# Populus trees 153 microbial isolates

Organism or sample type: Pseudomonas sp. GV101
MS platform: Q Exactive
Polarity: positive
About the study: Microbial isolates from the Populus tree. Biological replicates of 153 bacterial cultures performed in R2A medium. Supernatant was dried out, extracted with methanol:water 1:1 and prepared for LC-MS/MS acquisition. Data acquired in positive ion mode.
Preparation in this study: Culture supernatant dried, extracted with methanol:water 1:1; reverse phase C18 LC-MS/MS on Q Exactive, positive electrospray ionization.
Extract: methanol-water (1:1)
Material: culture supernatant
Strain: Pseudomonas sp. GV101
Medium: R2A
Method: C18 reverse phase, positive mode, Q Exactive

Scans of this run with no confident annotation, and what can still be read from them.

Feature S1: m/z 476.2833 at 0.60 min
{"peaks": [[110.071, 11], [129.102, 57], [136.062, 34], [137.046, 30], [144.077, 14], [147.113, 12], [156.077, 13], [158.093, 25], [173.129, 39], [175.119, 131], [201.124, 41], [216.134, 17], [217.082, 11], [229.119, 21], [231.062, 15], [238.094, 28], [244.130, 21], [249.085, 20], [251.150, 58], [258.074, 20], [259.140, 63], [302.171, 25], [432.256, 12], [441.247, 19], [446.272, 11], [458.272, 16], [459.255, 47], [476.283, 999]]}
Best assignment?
Ion formula probably C19H38N7O7+. (p = 0.67).
Peak formulas, by exact mass: 110.071: C5H8N3+ | 129.102: C6H13N2O+ | 136.062: C5H6N5+ | 137.046: C5H5N4O+ | 144.077: C5H10N3O2+ | 147.113: C6H15N2O2+ | 156.077: C6H10N3O2+ | 158.093: C6H12N3O2+ | 173.129: C8H17N2O2+ | 175.119: C6H15N4O2+ | 201.124: C9H17N2O3+ | 216.134: C9H18N3O3+ | 217.082: C8H13N2O5+ | 229.119: C10H17N2O4+ | 231.062: C8H11N2O6+ | 238.094: C9H12N5O3+ | 251.150: C12H19N4O2+ | 258.074: C10H8N7O2+ | 259.140: C10H19N4O4+ | 302.171: C13H24N3O5+ | 432.256: C17H34N7O6+ (loss of C2H4O) | 441.247: C19H33N6O6+ (loss of H2O + NH3) | 446.272: C18H36N7O6+ (loss of CH2O) | 458.272: C19H36N7O6+ (loss of H2O) | 459.255: C19H35N6O7+ (loss of NH3) | 476.283: C19H38N7O7+ precursor

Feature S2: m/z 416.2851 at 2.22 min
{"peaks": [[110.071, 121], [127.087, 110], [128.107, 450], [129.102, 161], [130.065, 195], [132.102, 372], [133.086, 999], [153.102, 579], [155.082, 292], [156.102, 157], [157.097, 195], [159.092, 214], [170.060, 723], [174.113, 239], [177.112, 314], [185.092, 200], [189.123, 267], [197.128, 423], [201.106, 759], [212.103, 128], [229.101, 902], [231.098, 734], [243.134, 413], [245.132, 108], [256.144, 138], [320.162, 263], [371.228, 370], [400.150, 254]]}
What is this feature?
Ion formula probably C18H42NO9+. This scan alone may not settle the call. Some main peaks are unassigned, so the spectrum may be mixed.

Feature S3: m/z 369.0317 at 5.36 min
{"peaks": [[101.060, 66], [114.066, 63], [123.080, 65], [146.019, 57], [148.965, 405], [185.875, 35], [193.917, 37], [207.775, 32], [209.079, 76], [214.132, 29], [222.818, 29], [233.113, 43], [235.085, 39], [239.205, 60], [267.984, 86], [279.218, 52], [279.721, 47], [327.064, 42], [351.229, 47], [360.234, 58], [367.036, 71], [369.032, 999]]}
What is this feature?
Low-mass fragments fit 123.080 C8H11O+, 114.066 C4H8N3O+, 101.060 C5H9O2+.

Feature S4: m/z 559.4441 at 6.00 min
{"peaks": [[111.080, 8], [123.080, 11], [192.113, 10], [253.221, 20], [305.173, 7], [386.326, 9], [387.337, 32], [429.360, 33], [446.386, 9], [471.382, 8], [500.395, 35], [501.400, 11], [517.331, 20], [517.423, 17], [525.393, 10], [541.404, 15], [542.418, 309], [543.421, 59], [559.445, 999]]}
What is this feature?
Candidate ion formulas, none certain: C29H59N4O6+ 0.27. Losses from the precursor: NH3 to 542.418.

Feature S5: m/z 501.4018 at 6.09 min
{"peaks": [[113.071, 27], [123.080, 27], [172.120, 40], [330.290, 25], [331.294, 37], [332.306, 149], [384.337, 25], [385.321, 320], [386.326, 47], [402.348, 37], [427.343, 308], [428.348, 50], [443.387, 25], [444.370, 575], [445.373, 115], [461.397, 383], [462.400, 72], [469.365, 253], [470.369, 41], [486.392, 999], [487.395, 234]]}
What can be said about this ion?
Candidate ion formulas, none certain: C26H53N4O5+ 0.15.

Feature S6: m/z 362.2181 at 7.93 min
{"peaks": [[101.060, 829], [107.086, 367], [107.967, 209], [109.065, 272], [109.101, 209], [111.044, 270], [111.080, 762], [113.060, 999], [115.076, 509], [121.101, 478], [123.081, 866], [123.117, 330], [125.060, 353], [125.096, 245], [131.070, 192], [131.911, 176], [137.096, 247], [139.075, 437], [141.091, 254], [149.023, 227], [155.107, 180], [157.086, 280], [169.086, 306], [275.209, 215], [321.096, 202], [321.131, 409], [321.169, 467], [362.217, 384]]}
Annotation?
Ion formula probably C17H32NO7+. (p = 0.76).
Peak formulas, by exact mass: 101.060: C5H9O2+ | 107.086: C8H11+ | 109.065: C7H9O+ | 109.101: C8H13+ | 111.044: C6H7O2+ | 111.080: C7H11O+ | 113.060: C6H9O2+ | 115.076: C6H11O2+ | 121.101: C9H13+ | 123.081: C8H11O+ | 123.117: C9H15+ | 125.060: C7H9O2+ | 125.096: C8H13O+ | 131.070: C6H11O3+ | 137.096: C9H13O+ | 139.075: C8H11O2+ | 141.091: C8H13O2+ | 149.023: C8H5O3+ | 155.107: C9H15O2+ | 157.086: C8H13O3+ | 169.086: C9H13O3+ | 362.217: C17H32NO7+ precursor
